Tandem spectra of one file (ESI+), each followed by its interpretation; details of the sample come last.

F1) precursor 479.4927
strong (>30%): 55.054 [C4H7+] 57.069 [C4H9+] 59.060 [C2H7N2+] 69.070 [C5H9+] 71.085 [C5H11+] 266.284 [C18H36N+]
medium (5-30%): 67.054 [C5H7+] 81.070 [C6H9+] 83.086 [C6H11+] 85.065 [C5H9O+] 85.101 [C6H13+] 95.085 [C7H11+] 97.100 [C7H13+] 109.101 [C8H13+] 213.232 [C13H29N2+] 267.267 [C18H35O+] 267.283
weak (<5%): 268.273
Which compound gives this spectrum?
Tentative composition C31H63N2O+. Eluted at 941 s.

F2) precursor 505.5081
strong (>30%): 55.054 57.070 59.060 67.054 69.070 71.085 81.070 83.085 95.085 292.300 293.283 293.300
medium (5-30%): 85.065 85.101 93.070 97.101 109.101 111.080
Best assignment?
Low-mass fragments fit 111.080 C7H11O+, 109.101 C8H13+, 97.101 C7H13+, 95.085 C7H11+, 93.070 C7H9+, 85.101 C6H13+, 85.065 C5H9O+, 83.085 C6H11+, 81.070 C6H9+, 71.085 C5H11+, 69.070 C5H9+, 67.054 C5H7+, 59.060 C2H7N2+, 57.070 C4H9+, 55.054 C4H7+. Ranked ion formulas (unconfirmed): C33H65N2O+ 0.44. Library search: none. Eluted at 945 s.

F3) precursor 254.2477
strong (>30%): 55.054 [C4H7+] 81.057 82.065 [C5H8N+] 96.080 [C6H10N+]
medium (5-30%): 53.036 57.069 [C4H9+] 57.935 65.037 67.054 [C5H7+] 68.048 74.938 79.053 [C6H7+] 80.051 108.080 [C7H10N+] 127.052 129.070 130.067 141.070
Identity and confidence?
C16H32NO+; most likely C16H31NO as [M+H]+. No structure assigned. Eluted at 982 s.

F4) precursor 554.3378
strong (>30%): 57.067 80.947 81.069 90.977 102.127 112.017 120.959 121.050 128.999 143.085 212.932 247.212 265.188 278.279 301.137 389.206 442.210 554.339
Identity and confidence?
Low-mass fragments fit 143.085 C11H11+, 102.127 C6H16N+, 81.069 C6H9+. No formula scored well. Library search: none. Eluted at 993 s.

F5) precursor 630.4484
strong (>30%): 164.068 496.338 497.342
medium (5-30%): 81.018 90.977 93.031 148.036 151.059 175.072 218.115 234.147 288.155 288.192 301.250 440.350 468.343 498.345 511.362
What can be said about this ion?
Ranked ion formulas (unconfirmed): C32H66NNaO7P+ 0.21. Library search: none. Eluted at 1093 s.

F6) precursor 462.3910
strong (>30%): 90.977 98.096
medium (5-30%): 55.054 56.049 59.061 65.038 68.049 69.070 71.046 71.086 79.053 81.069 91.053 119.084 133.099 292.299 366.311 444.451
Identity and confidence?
Low-mass fragments fit 98.096 C6H12N+, 91.053 C7H7+, 81.069 C6H9+, 71.086 C5H11+, 69.070 C5H9+, 68.049 C4H6N+, 65.038 C5H5+, 59.061 C2H7N2+, 56.049 C3H6N+, 55.054 C4H7+. Commonly read as 91.053 (benzyl or tropylium), though other structures fit. No formula scored well. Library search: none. Eluted at 1102 s.

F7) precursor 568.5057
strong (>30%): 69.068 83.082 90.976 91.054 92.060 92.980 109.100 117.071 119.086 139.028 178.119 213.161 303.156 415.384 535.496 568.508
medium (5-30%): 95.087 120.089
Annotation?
Low-mass fragments fit 119.086 C9H11+, 91.054 C7H7+. Commonly read as 91.054 (benzyl or tropylium), though other structures fit. No formula scored well. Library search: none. Eluted at 1185 s.

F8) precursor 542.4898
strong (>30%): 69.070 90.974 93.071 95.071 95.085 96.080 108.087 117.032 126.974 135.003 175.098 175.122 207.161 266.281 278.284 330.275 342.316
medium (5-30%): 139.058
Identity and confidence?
Low-mass fragments fit 96.080 C6H10N+, 95.085 C7H11+, 69.070 C5H9+. No formula scored well. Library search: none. Eluted at 1188 s.

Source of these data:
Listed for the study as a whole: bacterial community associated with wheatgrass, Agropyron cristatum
Acquired on: Agilent iFunnel 6550 Q-ToF LC/MS System
Study design: Time-course study of the metabolic stability of control and wheatgrass-associated mixed microbial cultures.
Run details: material: mixed microbial culture
Title: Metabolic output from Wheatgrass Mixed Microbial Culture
